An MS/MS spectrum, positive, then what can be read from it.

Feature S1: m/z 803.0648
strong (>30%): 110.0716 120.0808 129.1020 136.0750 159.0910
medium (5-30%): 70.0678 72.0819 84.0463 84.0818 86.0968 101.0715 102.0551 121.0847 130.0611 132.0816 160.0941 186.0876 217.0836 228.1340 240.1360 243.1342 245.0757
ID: Small ions: 159.0910 C10H11N2+, 136.0750 C8H10NO+, 102.0551 C4H8NO2+, 86.0968 C5H12N+. Often a marker: 159.0910 (tryptophan immonium), 136.0750 (tyrosine immonium), 86.0968 (leucine or isoleucine immonium); isomers are possible. Retention time: 323 s.

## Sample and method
Species: Homo sapiens
Instrument: impact
Study design: Metabolomics of intestinal biopsies from people with inflammatory bowel disease (IBD), sampled at several time points. Runs include blanks, solvent tests, standard mixes and a pooled QC alongside the biopsy samples.
Run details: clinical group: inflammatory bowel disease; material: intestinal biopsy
Tags: IBD, Biopsy, GNPS, metabolomics
